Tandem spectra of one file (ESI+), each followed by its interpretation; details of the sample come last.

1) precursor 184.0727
[184.072]=229 <precursor> / [136.075]=351 / [124.999]=999 <C2H6O4P+ (loss of C3H9N)> / [123.044]=317 / [120.052]=70 / [119.049]=383 / [116.070]=75 / [107.049]=167 / [98.984]=832 <H4O4P+ (loss of C5H11N)> / [95.050]=350 / [92.057]=109 / [91.054]=817 / [86.096]=324 <C5H12N+ (loss of H3PO4)> / [71.074]=84
Result: [M]+ of C5H15NO4P, probably Phosphocholine, C[N+](C)(C)CCOP(=O)([O-])O. Eluted at 18 s.
Chance of each structure for C5H14NO4P [M]+: Phosphocholine, C[N+](C)(C)CCOP(=O)([O-])O, p=0.85 | other, p=0.15

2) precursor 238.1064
[193.105]=63 / [192.102]=329 <C11H14NO2+ (loss of CH2O2)> / [135.080]=59 <C9H11O+> / [133.084]=90 / [132.080]=999 <C9H10N+> / [131.070]=46 / [130.065]=188 <C9H8N+> / [119.072]=119 <C8H9N+•> / [117.056]=198 <C8H7N+•> / [115.053]=56 / [110.074]=46 / [105.070]=367 <C8H9+> / [103.055]=63 <C8H7+> / [91.055]=40
Result: Tentatively 2-[(2-methoxyacetyl)amino]-3-phenylpropanoic acid, COCC(=O)NC(Cc1ccccc1)C(=O)O or a related isomer (C12H15NO4, [M+H]+). Eluted at 58 s.
Chance of each structure for C12H15NO4 [M+H]+: 2-[(2-methoxyacetyl)amino]-3-phenylpropanoic acid, COCC(=O)NC(Cc1ccccc1)C(=O)O, p=0.34 | N-lactoyl-phenylalanine, CC(O)C(=O)NC(Cc1ccccc1)C(=O)O, p=0.05 | other, p=0.61

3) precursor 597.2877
[369.141]=152 / [357.175]=206 / [260.124]=120 <C10H18N3O5+> / [247.111]=114 <C18H15O+> / [244.127]=157 / [241.082]=161 / [230.156]=131 / [229.154]=999 <C11H21N2O3+> / [213.123]=154 <C10H17N2O3+> / [203.102]=203 / [181.096]=103 <C9H13N2O2+> / [155.081]=91 <C7H11N2O2+> / [101.070]=123 <C4H9N2O+> / [70.066]=122 <C4H8N+>
Result: Likely formula C26H40N6O10 ([M+H]+, ion C26H41N6O10+). Eluted at 171 s.

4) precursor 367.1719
[365.194]=62 / [253.103]=57 <C11H18NaO5+> / [237.108]=109 <C11H18NaO4+> / [212.020]=57 / [209.078]=56 <C9H14NaO4+> / [200.173]=180 / [199.169]=999 <C12H23O2+> / [194.008]=237 / [181.083]=54 <C8H14NaO3+> / [165.979]=91 / [137.057]=60 <C6H10NaO2+> / [136.021]=43 / [123.079]=63 / [123.041]=87 <C5H8NaO2+>
Result: Best ion formula, uncertain: C17H28NaO7+. The call may need more than this one scan. Eluted at 516 s.

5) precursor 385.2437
[266.123]=140 / [259.137]=90 / [229.154]=241 <C11H21N2O3+> / [215.140]=999 / [169.132]=106 / [157.096]=458 <C7H13N2O2+> / [155.089]=180 / [143.117]=352 <C7H15N2O+> / [129.101]=838 <C6H13N2O+> / [116.070]=559 <C5H10NO2+> / [110.070]=225 <C5H8N3+> / [86.097]=538 <C5H12N+> / [72.082]=119 / [70.065]=226 <C4H8N+>
Result: Likely formula C18H32N4O5 ([M+H]+, ion C18H33N4O5+). Eluted at 184 s.

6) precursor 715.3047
[373.184]=228 <C18H29O8+> / [355.176]=333 <C18H27O7+> / [229.143]=307 <C12H21O4+> / [211.132]=699 <C12H19O3+> / [193.121]=999 <C12H17O2+> / [175.111]=171 <C12H15O+> / [165.126]=230 <C11H17O+> / [163.060]=225 <C6H11O5+> / [147.116]=408 <C11H15+> / [145.049]=879 <C6H9O4+> / [133.102]=160 / [127.039]=427 <C6H7O3+> / [97.029]=144 / [85.028]=122 <C4H5O2+>
Result: Best ion formula, uncertain: C30H51O19+. Eluted at 256 s.

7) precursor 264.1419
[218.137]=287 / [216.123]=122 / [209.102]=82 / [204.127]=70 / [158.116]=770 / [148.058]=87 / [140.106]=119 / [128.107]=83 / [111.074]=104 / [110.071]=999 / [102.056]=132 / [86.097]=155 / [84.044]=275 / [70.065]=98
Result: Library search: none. No formula scored well. Mass differences fit CH2O2 to 218.137. By mass alone: 128.107 C7H14NO+, 86.097 C5H12N+, 84.044 C4H6NO+, 70.065 C4H8N+. Often a marker: 86.097 (leucine or isoleucine immonium), 84.044 (glutamate or glutamine fragment); isomers are possible. Eluted at 49 s.

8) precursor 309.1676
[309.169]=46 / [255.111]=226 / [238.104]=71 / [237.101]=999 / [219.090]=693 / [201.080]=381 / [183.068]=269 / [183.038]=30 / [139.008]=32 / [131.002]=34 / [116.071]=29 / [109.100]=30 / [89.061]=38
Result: Best ion formula, uncertain: C17H25O5+. This ion alone may not settle the call. Much of the strong signal is not assigned to this ion. Eluted at 306 s.

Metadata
Organism or sample type: Homo sapiens
MS platform: maXis
Material: milk feed
Method: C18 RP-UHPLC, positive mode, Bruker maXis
Clinical group: preterm infant
Dataset: CMI - IPH - The Association Between Milk Feedings in the Preterm Population
